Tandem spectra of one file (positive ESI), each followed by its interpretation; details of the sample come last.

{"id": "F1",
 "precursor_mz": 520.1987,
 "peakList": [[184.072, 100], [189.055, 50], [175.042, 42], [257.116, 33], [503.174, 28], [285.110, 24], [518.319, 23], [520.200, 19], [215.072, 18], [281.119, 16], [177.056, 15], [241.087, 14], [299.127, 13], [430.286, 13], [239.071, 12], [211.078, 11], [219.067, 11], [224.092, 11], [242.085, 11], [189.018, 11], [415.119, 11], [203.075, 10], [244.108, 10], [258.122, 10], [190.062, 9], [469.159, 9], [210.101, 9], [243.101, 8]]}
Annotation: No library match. Tentative formulas, best first: C26H34NO8S+ (score 0.34, explains 91%); C29H30NO8+ (score 0.17, explains 87%). Losses from the precursor: NH3 to 503.174. tR 6.4 min.

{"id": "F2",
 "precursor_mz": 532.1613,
 "peakList": [[288.088, 100, "C15H14NO5+"], [287.080, 32], [289.093, 26], [532.156, 19, "C29H26NO9+ (precursor)"], [529.372, 13], [245.074, 11], [257.081, 7, "C15H13O4+"], [216.954, 6], [480.519, 6], [290.080, 5, "C18H12NO3+"], [351.162, 5], [303.142, 5], [365.794, 5], [170.996, 5], [246.076, 5], [529.295, 5], [465.136, 5], [243.111, 4], [339.029, 4], [464.780, 4], [245.111, 4], [251.072, 4, "C16H11O3+"], [399.052, 4], [107.043, 4], [258.080, 4], [316.947, 4], [424.330, 4], [454.137, 4]]}
Annotation: Ion C29H26NO9+, likely [M+H]+ of C29H25NO9; structure open. A better scan would help confirm this. tR 6.4 min.
Chance of each structure for C29H25NO9 [M+H]+: COc1cc(O)c2c(=O)c3ccc(O)c(OC4c5c(ccc6ccc(=O)oc56)OC(C)(C)C4O)c3n(C)c2c1 33% | none of these 67%

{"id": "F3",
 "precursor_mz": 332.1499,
 "peakList": [[149.061, 100, "C9H9O2+ (loss of C9H13NO3)"], [120.992, 12], [150.063, 11], [226.941, 11], [294.945, 11], [321.014, 11], [128.954, 10], [98.969, 9], [155.034, 9, "C7H7O4+ (loss of C11H15NO)"], [159.036, 9], [212.919, 9], [300.049, 8], [292.924, 8], [232.063, 7], [247.088, 7], [217.087, 6, "C13H13O3+ (loss of C5H9NO2)"], [253.981, 6], [321.060, 6], [266.917, 6], [250.904, 6], [284.878, 6], [284.927, 4]]}
Annotation: Tentative composition C18H22NO5+. tR 6.5 min.

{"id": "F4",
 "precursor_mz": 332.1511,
 "peakList": [[149.060, 100, "C9H9O2+ (loss of C9H13NO3)"], [223.072, 13], [299.068, 12], [309.072, 9], [97.008, 8], [106.047, 7], [131.044, 6], [224.044, 6], [225.044, 6], [267.784, 6], [298.085, 6], [326.907, 6], [228.083, 5], [255.940, 5], [283.039, 5], [233.188, 5], [277.224, 4], [229.081, 4]]}
Annotation: Tentative composition C18H22NO5+. A better scan would help confirm this. tR 6.5 min.

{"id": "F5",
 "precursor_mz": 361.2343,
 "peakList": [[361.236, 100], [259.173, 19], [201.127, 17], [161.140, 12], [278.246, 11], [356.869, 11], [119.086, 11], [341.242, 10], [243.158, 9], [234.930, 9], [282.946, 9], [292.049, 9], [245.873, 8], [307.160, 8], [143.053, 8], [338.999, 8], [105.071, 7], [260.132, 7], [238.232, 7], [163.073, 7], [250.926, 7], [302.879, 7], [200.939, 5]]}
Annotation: Tentative composition C20H34NaO4+. A better scan would help confirm this. tR 6.5 min.

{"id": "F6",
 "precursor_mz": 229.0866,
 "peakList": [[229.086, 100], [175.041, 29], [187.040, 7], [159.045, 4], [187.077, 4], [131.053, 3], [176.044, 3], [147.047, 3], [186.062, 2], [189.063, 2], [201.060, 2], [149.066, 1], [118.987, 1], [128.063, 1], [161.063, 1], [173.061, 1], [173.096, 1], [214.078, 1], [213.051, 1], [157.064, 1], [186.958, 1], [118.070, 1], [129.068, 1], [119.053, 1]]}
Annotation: The ion is C14H13O3+. A better scan would help confirm this. tR 6.6 min.

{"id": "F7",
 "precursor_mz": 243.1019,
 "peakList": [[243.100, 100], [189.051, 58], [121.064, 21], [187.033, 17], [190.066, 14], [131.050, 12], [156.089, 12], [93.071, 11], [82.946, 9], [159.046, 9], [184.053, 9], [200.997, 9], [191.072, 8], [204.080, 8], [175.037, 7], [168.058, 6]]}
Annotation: The ion is C15H15O3+. tR 6.6 min.

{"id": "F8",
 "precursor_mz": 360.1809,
 "peakList": [[240.102, 100, "C15H14NO2+ (loss of C5H12O3)"], [241.106, 20], [163.075, 14, "C10H11O2+ (loss of C10H15NO3)"], [200.072, 12, "C12H10NO2+ (loss of C8H16O3)"], [258.110, 11, "C15H16NO3+ (loss of C5H10O2)"], [342.178, 10], [241.166, 7], [184.887, 6], [154.063, 5], [165.069, 5, "C13H9+ (loss of C7H17NO5)"], [186.861, 5], [161.134, 5], [226.033, 5], [337.081, 5], [341.235, 5], [199.071, 4], [222.945, 4], [229.092, 4], [212.074, 4], [230.120, 4], [286.022, 4], [259.112, 4], [224.066, 4], [357.905, 4], [212.111, 4], [259.161, 4], [208.084, 3], [273.894, 3]]}
Annotation: Tentative composition C20H26NO5+. tR 6.6 min.
Chance of each structure for C20H25NO5 [M+H]+: CC1=C(C(=O)OCC(C)C)c2c(C#CC(C)(O)CO)cn(C)c(=O)c2C1 14% | none of these 86%

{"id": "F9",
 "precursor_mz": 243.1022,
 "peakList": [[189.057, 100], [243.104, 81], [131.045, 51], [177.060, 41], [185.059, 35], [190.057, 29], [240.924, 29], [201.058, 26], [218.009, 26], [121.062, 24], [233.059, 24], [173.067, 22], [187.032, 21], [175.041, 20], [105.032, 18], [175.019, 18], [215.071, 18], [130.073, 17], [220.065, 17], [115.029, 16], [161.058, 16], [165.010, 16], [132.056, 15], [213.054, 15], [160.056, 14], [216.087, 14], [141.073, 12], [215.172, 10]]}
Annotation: The ion is C15H15O3+. A better scan would help confirm this. Much of the strong signal is not assigned to this ion. tR 6.6 min.

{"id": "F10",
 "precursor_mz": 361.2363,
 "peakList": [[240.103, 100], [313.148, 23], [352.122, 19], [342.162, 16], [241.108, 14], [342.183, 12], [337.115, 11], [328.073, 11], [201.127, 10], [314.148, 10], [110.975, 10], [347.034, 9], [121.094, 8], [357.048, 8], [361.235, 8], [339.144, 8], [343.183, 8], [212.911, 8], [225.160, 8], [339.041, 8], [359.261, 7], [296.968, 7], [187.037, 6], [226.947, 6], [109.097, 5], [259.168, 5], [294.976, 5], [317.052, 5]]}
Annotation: Tentative composition C20H34NaO4+. A better scan would help confirm this. Much of the strong signal is not assigned to this ion. tR 6.6 min.

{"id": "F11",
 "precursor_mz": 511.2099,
 "peakList": [[267.100, 100], [285.110, 28], [268.104, 18], [265.083, 6, "C15H14NaO3+"], [286.115, 5]]}
Annotation: Tentative composition C30H32NaO6+. tR 6.7 min.

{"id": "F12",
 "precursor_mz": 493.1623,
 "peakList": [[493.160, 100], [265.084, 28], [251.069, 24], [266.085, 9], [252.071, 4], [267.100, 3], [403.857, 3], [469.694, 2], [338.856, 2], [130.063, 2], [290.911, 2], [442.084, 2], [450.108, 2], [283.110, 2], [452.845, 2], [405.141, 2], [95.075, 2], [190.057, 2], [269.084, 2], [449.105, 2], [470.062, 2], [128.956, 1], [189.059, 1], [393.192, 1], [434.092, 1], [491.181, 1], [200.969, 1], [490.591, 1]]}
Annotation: Ion C29H26NaO6+, likely [M+Na]+ of C29H26O6; structure open. A better scan would help confirm this. tR 6.7 min.

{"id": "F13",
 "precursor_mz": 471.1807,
 "peakList": [[471.181, 100, "C29H27O6+ (precursor)"], [189.056, 68, "C11H9O3+"], [203.070, 34, "C12H11O3+"], [175.042, 29], [269.116, 21, "C17H17O3+"], [215.069, 14, "C13H11O3+"], [283.131, 13, "C18H19O3+ (loss of C11H8O3)"], [297.147, 12, "C19H21O3+ (loss of C10H6O3)"], [349.070, 12, "C20H13O6+ (loss of C9H14)"], [363.083, 10, "C21H15O6+ (loss of C8H12)"], [241.052, 10], [241.086, 10, "C15H13O3+"], [187.038, 9, "C11H7O3+"], [217.081, 8], [255.105, 8], [256.106, 8], [229.100, 8, "C18H13+"], [131.050, 7, "C9H7O+"], [350.069, 7], [201.058, 6], [177.054, 5, "C10H9O3+"], [128.064, 5], [213.058, 5], [375.099, 4, "C26H15O3+ (loss of C3H12O3)"], [204.075, 4], [309.152, 4], [416.010, 4], [159.041, 4]]}
Annotation: Ion C29H27O6+, likely [M+H]+ of C29H26O6; structure open. tR 6.7 min.

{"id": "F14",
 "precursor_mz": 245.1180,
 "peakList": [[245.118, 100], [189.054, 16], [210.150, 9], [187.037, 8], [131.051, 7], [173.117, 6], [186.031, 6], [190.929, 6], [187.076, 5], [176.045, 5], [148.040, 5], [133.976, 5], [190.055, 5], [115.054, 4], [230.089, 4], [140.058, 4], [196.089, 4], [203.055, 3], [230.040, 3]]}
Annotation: [M+H]+ of C15H16O3; a weak lead is Osthole, COc1ccc2ccc(=O)oc2c1CC=C(C)C or something close to it. tR 6.7 min.

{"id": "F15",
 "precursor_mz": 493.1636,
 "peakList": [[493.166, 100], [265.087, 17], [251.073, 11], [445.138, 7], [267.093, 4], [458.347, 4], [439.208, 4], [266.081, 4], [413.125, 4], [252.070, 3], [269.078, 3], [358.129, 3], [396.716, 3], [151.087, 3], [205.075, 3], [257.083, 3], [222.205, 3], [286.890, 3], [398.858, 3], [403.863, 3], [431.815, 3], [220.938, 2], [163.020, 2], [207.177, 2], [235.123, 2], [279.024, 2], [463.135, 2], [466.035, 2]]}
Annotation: Tentative composition C29H26NaO6+. A better scan would help confirm this. tR 6.8 min.

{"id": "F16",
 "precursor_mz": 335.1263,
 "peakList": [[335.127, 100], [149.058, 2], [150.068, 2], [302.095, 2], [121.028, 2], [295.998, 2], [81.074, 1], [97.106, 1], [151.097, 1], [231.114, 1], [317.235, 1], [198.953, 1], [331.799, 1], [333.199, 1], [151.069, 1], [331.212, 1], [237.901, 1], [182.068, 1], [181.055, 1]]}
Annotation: The ion is C19H20NaO4+. This ion alone may not settle the call. tR 6.8 min.

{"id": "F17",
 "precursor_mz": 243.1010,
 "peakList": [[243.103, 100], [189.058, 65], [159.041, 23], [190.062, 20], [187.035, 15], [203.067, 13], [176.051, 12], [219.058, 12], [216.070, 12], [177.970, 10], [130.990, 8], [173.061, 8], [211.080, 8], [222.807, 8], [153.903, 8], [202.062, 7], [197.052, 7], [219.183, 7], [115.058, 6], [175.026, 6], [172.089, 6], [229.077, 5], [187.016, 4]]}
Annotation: Tentative composition C15H15O3+. tR 6.8 min.

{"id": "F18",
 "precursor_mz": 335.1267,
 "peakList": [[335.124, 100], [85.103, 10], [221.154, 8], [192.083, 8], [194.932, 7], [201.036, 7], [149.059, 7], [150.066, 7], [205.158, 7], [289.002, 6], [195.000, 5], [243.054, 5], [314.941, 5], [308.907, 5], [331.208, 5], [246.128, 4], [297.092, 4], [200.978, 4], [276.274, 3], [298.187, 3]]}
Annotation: Tentative composition C19H20NaO4+. This ion alone may not settle the call. tR 6.8 min.

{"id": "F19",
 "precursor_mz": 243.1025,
 "peakList": [[243.101, 100, "C15H15O3+ (precursor)"], [189.056, 45, "C11H9O3+ (loss of C4H6)"], [131.049, 21, "C9H7O+ (loss of C6H8O2)"], [159.042, 12], [129.070, 11, "C10H9+ (loss of C5H6O3)"], [144.059, 11], [173.061, 11, "C11H9O2+ (loss of C4H6O)"], [183.085, 8], [201.126, 8], [143.993, 8], [201.055, 8, "C12H9O3+ (loss of C3H6)"], [187.042, 7], [223.013, 7], [203.068, 6], [177.055, 6, "C10H9O3+ (loss of C5H6)"], [197.061, 6, "C13H9O2+ (loss of C2H6O)"], [215.069, 6, "C13H11O3+ (loss of C2H4)"], [213.060, 5], [223.079, 5], [202.065, 4], [229.089, 3]]}
Annotation: Ion C15H15O3+, likely [M+H]+ of C15H14O3; structure open. tR 6.8 min.
Chance of each structure: Auraptenol, C=C(C)C(O)Cc1c(OC)ccc2ccc(=O)oc12 as [M+H-H2O]+ 8% | Meranzin, COc1ccc2ccc(=O)oc2c1CC(O)C(C)(C)O as [M+H-2H2O]+ 7% | Micromarin F, COc1ccc2ccc(=O)oc2c1CC=C(C)CO as [M+H-H2O]+ 4% | 8-(2,3-dihydroxypentyl)-7-methoxychromen-2-one, CCC(O)C(O)Cc1c(OC)ccc2ccc(=O)oc12 as [M+H-2H2O]+ 4% | none of these 77%

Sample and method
Species: Citrus sinensis
Acquired on: maXis 4G
Preparation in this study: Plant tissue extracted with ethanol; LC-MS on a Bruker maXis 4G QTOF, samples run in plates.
Genotype: rootstock: 897 (Cleo x Flying Dragon Trifoliate)
Strain: Ruby Red
Hlb disease rating: 4
Material: Roots
Health: Sick
Dataset: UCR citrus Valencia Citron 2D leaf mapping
